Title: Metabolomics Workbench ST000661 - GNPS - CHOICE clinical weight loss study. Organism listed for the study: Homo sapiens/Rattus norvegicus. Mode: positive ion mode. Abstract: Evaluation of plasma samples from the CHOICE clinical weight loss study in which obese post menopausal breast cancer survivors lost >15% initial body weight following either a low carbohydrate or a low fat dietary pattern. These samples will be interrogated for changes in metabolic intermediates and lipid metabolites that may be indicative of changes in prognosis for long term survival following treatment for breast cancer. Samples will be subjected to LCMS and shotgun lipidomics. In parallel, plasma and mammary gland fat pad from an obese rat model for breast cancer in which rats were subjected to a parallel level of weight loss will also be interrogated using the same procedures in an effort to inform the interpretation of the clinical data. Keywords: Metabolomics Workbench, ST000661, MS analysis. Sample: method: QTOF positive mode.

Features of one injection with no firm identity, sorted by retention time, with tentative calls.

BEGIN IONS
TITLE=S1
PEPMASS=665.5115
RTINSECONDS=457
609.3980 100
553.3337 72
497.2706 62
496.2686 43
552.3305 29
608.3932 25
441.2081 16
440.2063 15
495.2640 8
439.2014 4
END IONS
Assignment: The ion is C41H70NaO5+. Another ion of the same compound would help confirm this. Some main peaks are unassigned, so the spectrum may be mixed.

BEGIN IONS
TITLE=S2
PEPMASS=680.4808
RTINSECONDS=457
663.4532 100 C42H64O4P+ loss of NH3
607.3903 35 C38H56O4P+ loss of C4H11N
551.3279 26 C34H48O4P+
495.2646 22 C30H40O4P+
680.4786 12 precursor
439.2027 5 C26H32O4P+
END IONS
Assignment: Likely Tris(2,4-di-tert-butylphenyl)phosphate, CC(C)(C)c1ccc(OP(=O)(Oc2ccc(C(C)(C)C)cc2C(C)(C)C)Oc2ccc(C(C)(C)C)cc2C(C)(C)C)c(C(C)(C)C)c1 (C42H63O4P, [M+NH4]+). Likely class: Organic phosphoric acids and derivatives. (p = 0.73).
Candidates for C42H63O4P [M+NH4]+, with the chance of each: Tris(2,4-di-tert-butylphenyl)phosphate, CC(C)(C)c1ccc(OP(=O)(Oc2ccc(C(C)(C)C)cc2C(C)(C)C)Oc2ccc(C(C)(C)C)cc2C(C)(C)C)c(C(C)(C)C)c1 73% | tris(3,5-ditert-butylphenyl) phosphate, CC(C)(C)c1cc(OP(=O)(Oc2cc(C(C)(C)C)cc(C(C)(C)C)c2)Oc2cc(C(C)(C)C)cc(C(C)(C)C)c2)cc(C(C)(C)C)c1 4% | none of these 23%

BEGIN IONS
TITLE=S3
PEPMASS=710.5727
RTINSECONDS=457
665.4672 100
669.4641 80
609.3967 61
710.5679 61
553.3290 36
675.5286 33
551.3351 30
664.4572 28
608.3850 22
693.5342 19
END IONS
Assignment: Tentative composition C45H76NO5+. This scan alone may not settle the call. Some main peaks are unassigned, so the spectrum may be mixed.

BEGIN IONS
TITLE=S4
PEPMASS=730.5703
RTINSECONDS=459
730.5743 100 precursor
339.2885 48 C21H39O3+
392.2921 21 C20H43NO4P+
589.5566 10 C39H73O3+
367.3217 7 C23H43O3+
294.3177 2 C20H40N+
712.5735 2
462.2949 2
307.3055 2
364.2607 2
END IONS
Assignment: A weak lead: PE O-36:2, C41H80NO7P, [M+H]+. (p = 0.54)

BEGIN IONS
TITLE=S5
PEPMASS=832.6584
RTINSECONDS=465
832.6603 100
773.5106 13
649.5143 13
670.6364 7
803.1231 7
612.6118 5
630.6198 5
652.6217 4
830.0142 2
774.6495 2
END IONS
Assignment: Tentative composition C48H91NNaO8+. Another ion of the same compound would help confirm this.

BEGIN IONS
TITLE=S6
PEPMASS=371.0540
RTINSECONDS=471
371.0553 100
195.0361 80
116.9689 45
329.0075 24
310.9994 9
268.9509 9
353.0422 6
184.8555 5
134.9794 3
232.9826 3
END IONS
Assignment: Likely metal adduct ion. (p = 0.78)

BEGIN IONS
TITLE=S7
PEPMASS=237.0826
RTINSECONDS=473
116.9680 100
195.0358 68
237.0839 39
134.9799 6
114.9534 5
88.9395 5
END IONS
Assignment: Likely calcium adduct ion: CaC8H21O3S+. (p = 0.93)

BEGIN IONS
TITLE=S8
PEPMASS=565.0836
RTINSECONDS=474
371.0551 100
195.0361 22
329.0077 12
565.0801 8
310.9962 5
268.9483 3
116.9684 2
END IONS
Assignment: Tentative formulas, best first: C16H27N2O16P2+ (score 0.10, explains 94%). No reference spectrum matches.

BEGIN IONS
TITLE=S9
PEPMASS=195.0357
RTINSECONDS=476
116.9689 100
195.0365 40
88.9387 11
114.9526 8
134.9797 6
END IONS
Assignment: Likely inorganic or metal-containing ion. (p = 0.80)

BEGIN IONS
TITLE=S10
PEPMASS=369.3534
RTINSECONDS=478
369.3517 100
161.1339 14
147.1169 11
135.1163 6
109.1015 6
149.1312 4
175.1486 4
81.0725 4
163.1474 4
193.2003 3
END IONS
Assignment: The ion is C27H45+. This scan alone may not settle the call.

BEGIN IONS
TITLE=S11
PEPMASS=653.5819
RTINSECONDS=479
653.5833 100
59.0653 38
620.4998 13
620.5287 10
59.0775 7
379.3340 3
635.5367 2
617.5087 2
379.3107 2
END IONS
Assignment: Tentative composition C39H77N2O5+. This scan alone may not settle the call.

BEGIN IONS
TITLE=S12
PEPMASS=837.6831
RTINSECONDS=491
837.6828 100 precursor
778.6093 27 C44H86NNaO6P+ loss of C3H9N
654.6163 13
835.0300 1
END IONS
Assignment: C47H95N2NaO6P+; most likely C47H95N2O6P as [M+Na]+. No structure assigned. (p = 0.90)

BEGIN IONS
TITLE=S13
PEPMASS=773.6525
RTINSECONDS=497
773.6546 100 precursor
632.6346 95 C42H82NO2+
614.6257 30 C42H80NO+
755.6484 16
264.2688 7 C18H34N+
712.6010 4 C42H83NO5P+ loss of C2H7NO
392.3894 4 C26H50NO+
END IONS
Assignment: A weak lead: PE-Cer 42:1;O2, C44H89N2O6P, [M+H]+. (p = 0.70)

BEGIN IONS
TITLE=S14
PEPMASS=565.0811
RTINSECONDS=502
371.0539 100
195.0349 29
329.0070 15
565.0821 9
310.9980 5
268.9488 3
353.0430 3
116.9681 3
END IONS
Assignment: Tentative formulas, best first: C27H22N2O8PS+ (score 0.09, explains 100%). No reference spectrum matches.

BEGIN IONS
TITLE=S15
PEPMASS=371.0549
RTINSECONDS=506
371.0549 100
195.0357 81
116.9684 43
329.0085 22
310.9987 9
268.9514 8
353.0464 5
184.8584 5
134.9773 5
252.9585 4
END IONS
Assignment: Likely metal adduct ion. (p = 0.78)

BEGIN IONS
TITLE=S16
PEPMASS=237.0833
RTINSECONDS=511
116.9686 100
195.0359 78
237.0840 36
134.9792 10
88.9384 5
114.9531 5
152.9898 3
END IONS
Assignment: Likely calcium adduct ion: CaC8H21O3S+. (p = 0.93)

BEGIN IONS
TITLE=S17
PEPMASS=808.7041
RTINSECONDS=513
808.7004 100 precursor
264.2680 11 C18H34N+
628.6368 6 C43H82NO+
184.0743 3 C9H12O4+•
646.6457 3 C47H82+•
630.6510 2
625.5137 2
806.1415 2
749.5089 2
278.2839 1 C19H36N+
END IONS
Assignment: C49H94NO7+; most likely C49H95NO8 as [M+H-H2O]+. No structure assigned. (p = 0.89)

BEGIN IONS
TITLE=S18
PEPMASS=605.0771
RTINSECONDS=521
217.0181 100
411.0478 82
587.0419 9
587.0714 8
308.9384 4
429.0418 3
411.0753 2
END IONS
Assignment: Tentative formulas, best first: C18H27N2O17P2+ (score 0.14, explains 97%). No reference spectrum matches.

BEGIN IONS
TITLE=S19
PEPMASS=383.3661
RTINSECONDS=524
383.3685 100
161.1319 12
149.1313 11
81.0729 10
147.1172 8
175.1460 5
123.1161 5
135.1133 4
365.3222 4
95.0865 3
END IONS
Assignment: Tentative composition C28H47+. This scan alone may not settle the call.

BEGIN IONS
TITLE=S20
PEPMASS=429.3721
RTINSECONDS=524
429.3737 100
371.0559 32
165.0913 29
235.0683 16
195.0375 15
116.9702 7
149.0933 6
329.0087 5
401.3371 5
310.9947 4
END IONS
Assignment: Tentative composition C29H49O2+. This scan alone may not settle the call.

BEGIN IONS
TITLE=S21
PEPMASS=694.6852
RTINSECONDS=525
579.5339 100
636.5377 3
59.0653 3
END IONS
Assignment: Likely inorganic or metal-containing ion. (p = 0.80)

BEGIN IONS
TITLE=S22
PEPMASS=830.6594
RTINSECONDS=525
184.0730 100 C5H15NO4P+
195.0358 38
689.6368 25
471.0602 8
723.3275 7
813.6273 5
185.0748 5
828.0957 4
799.1228 4
795.5658 4
END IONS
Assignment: The ion is C47H93NO8P+. This scan alone may not settle the call. (p = 0.92)

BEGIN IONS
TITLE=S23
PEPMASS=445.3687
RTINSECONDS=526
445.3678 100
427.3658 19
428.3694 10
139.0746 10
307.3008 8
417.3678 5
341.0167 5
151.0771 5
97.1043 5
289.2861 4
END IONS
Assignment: Tentative composition C29H49O3+.

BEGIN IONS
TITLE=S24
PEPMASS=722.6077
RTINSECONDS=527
369.3508 100 C27H45+
722.6085 29 precursor
705.4985 15
687.5687 8 C47H75O3+ loss of H2O + NH3
705.5833 4 C47H77O4+ loss of NH3
301.2160 2
337.2399 2
229.1953 2
243.2112 2
END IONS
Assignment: Probably CE 20:4;O2, C47H76O4, as [M+NH4]+. (p = 0.87)

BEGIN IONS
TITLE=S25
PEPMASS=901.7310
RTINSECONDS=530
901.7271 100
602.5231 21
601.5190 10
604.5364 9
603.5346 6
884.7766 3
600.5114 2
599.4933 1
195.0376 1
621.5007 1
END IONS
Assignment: Tentative composition C57H98NaO6+.

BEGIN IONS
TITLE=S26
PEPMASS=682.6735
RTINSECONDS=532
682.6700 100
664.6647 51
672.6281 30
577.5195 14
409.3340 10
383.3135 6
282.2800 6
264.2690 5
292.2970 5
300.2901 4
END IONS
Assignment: C43H88NO4+; most likely C43H87NO4 as [M+H]+. No structure assigned.

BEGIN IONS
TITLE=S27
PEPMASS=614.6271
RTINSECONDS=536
614.6212 100 precursor
264.2686 87 C18H34N+
267.0015 6
237.0798 6
341.3038 5
579.5209 5
563.3375 5
295.0213 4
281.0246 3
195.0349 3
END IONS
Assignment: Tentative composition C42H80NO+. This scan alone may not settle the call. (p = 0.70)

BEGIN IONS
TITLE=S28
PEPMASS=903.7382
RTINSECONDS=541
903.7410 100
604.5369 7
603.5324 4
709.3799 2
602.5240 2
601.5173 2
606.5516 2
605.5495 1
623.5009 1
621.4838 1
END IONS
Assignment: The ion is C57H100NaO6+. Another ion of the same compound would help confirm this.

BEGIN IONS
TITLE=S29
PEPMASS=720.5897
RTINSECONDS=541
369.3528 100 C27H45+
720.5927 80 precursor
647.4586 37
423.3836 16 C27H51O3+
579.5394 16 C40H69NO+•
703.5727 11
337.2747 10 C21H37O3+
703.6341 9
685.6129 8
347.1760 7
END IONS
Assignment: Likely CCCCCC(O)C=CC1C(=O)C=CC1CC=CCCCC(=O)OC1CCC2(C)C(=CCC3C2CCC2(C)C(C(C)CCCC(C)C)CCC32)C1 (C47H74O4, [M+NH4]+). (p = 0.72).
Candidates for C47H74O4 [M+NH4]+, with the chance of each: CCCCCC(O)C=CC1C(=O)C=CC1CC=CCCCC(=O)OC1CCC2(C)C(=CCC3C2CCC2(C)C(C(C)CCCC(C)C)CCC32)C1 72% | none of these 28%

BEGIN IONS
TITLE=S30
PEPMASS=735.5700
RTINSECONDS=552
735.5683 100 precursor
711.5729 28
370.3548 13
369.3521 11 C27H45+
343.2240 9 C20H32NaO3+
367.2266 4
184.0732 3
325.2165 3 C22H29O2+
717.6342 2
383.3768 2
END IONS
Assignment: A weak lead: CE 22:6;O, C49H76O3, [M+Na]+. (p = 0.55)
